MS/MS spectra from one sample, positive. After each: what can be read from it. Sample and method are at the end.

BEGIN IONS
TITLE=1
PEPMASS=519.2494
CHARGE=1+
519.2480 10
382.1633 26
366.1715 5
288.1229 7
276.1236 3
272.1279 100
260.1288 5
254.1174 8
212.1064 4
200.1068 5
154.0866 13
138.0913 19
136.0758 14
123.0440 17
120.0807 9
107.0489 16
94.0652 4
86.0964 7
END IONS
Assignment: Best ion formula, uncertain: C30H35N2O6+. Eluted at 262 s.
Fragment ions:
  519.2480 = precursor
  366.1715 = C22H24NO4+
  288.1229 = C16H18NO4+
  272.1279 = C16H18NO3+
  260.1288 = C15H18NO3+
  254.1174 = C16H16NO2+
  212.1064 = C14H14NO+
  200.1068 = C13H14NO+
  154.0866 = C8H12NO2+
  138.0913 = C8H12NO+
  136.0758 = C8H10NO+
  123.0440 = C7H7O2+
  120.0807 = C8H10N+
  107.0489 = C7H7O+
  86.0964 = C5H12N+

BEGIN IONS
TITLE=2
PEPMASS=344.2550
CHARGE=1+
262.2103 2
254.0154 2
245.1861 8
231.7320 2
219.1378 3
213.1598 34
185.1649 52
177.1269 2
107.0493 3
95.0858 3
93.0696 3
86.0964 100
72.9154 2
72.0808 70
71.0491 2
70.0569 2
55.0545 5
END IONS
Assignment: Tentatively Val-Leu-Ile, CCC(C)C(NC(=O)C(CC(C)C)NC(=O)C(N)C(C)C)C(=O)O or a related isomer (C17H33N3O4, [M+H]+). Class: Polypeptides. Eluted at 262 s.
Fragment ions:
  245.1861 = C12H25N2O3+ (loss of C5H9NO)
  213.1598 = C11H21N2O2+
  185.1649 = C10H21N2O+
  86.0964 = C5H12N+
  72.0808 = C4H10N+
  55.0545 = C4H7+
Candidates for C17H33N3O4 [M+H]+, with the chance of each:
  Val-Ile-Ile, CCC(C)C(NC(=O)C(NC(=O)C(N)C(C)C)C(C)CC)C(=O)O 0.06
  Val-Ile-Leu, CCC(C)C(NC(=O)C(N)C(C)C)C(=O)NC(CC(C)C)C(=O)O 0.04
  Val-Leu-Ile, CCC(C)C(NC(=O)C(CC(C)C)NC(=O)C(N)C(C)C)C(=O)O 0.03
  none of these 0.87

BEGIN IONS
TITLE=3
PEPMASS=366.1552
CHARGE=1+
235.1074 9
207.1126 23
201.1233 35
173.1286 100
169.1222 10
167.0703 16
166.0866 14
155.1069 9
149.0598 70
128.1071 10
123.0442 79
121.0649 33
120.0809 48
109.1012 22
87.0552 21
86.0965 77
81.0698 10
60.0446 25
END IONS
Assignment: Composition C18H24NO7+; not identified further. This scan alone may not settle the call. Eluted at 258 s.
Fragment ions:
  169.1222 = C10H17O2+
  167.0703 = C9H11O3+
  166.0866 = C9H12NO2+
  155.1069 = C9H15O2+
  149.0598 = C9H9O2+
  123.0442 = C7H7O2+
  121.0649 = C8H9O+
  109.1012 = C8H13+
  81.0698 = C6H9+

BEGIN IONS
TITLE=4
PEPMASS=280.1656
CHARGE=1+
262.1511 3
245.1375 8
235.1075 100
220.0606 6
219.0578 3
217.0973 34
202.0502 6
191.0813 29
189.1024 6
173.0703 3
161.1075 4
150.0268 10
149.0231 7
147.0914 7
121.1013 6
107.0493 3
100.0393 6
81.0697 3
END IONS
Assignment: Best ion formula, uncertain: C14H22N3O3+. Eluted at 259 s.
Fragment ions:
  235.1075 = C12H15N2O3+ (loss of C2H7N)
  217.0973 = C12H13N2O2+ (loss of C2H9NO)
  191.0813 = C10H11N2O2+ (loss of C4H11NO)
  189.1024 = C11H13N2O+ (loss of C3H9NO2)
  149.0231 = C8H5O3+
  147.0914 = C9H11N2+
  121.1013 = C9H13+
  100.0393 = C4H6NO2+

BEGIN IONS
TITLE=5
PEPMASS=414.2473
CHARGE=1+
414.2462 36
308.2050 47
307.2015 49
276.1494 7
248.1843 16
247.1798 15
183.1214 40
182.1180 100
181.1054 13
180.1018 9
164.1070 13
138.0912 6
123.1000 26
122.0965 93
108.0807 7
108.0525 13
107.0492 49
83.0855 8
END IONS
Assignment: Fragments with one fitting formula: 164.1070 C10H14NO+, 138.0912 C8H12NO+, 122.0965 C8H12N+, 108.0807 C7H10N+, 107.0492 C7H7O+, 83.0855 C6H11+. No confident formula. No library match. Eluted at 260 s.

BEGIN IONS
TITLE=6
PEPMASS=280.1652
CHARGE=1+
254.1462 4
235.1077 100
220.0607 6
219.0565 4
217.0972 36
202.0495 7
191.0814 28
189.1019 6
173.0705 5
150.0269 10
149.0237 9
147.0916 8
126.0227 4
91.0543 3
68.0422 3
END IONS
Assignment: Best ion formula, uncertain: C14H22N3O3+. Eluted at 262 s.
Fragment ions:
  235.1077 = C12H15N2O3+ (loss of C2H7N)
  217.0972 = C12H13N2O2+ (loss of C2H9NO)
  191.0814 = C10H11N2O2+ (loss of C4H11NO)
  189.1019 = C11H13N2O+ (loss of C3H9NO2)
  149.0237 = C8H5O3+
  147.0916 = C9H11N2+

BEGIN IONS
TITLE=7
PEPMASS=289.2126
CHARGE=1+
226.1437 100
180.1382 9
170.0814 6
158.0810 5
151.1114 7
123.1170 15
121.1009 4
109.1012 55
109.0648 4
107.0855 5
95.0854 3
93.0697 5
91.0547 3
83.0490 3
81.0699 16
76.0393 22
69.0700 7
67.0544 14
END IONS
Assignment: Ranked ion formulas (unconfirmed): C14H29N2O4+ (96% of fragment height). The first would be C14H28N2O4 as [M+H]+. Assuming C14H29N2O4+: assigned ions: 226.1437 C12H20NO3+, 180.1382 C11H18NO+, 158.0810 C7H12NO3+, 151.1114 C10H15O+, 123.1170 C9H15+, 121.1009 C9H13+, 109.1012 C8H13+, 109.0648 C7H9O+, 107.0855 C8H11+, 93.0697 C7H9+, 81.0699 C6H9+, 76.0393 C2H6NO2+, 69.0700 C5H9+, 67.0544 C5H7+. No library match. Eluted at 259 s.

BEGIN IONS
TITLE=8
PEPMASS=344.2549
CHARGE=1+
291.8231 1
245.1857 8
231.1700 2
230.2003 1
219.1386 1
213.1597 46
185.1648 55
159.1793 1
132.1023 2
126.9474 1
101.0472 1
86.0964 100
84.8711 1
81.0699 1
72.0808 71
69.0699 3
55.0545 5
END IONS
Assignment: Tentatively Val-Leu-Ile, CCC(C)C(NC(=O)C(CC(C)C)NC(=O)C(N)C(C)C)C(=O)O or a related isomer (C17H33N3O4, [M+H]+). Class: Polypeptides. Eluted at 259 s.
Fragment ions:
  245.1857 = C12H25N2O3+ (loss of C5H9NO)
  213.1597 = C11H21N2O2+
  185.1648 = C10H21N2O+
  86.0964 = C5H12N+
  72.0808 = C4H10N+
  55.0545 = C4H7+
Candidates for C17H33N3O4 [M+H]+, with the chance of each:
  Val-Ile-Ile, CCC(C)C(NC(=O)C(NC(=O)C(N)C(C)C)C(C)CC)C(=O)O 0.06
  Val-Ile-Leu, CCC(C)C(NC(=O)C(N)C(C)C)C(=O)NC(CC(C)C)C(=O)O 0.04
  Val-Leu-Ile, CCC(C)C(NC(=O)C(CC(C)C)NC(=O)C(N)C(C)C)C(=O)O 0.03
  none of these 0.87

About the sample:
Species: Mus musculus
Mass spectrometer: Q Exactive
Preparation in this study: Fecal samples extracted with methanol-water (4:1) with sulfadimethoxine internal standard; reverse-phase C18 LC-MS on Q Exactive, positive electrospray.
This injection: time: day 61; extract: methanol-water (4:1); health: healthy; treatment: normal chow diet (control); method: C18 reverse phase, positive ESI, Q Exactive; material: feces
Study: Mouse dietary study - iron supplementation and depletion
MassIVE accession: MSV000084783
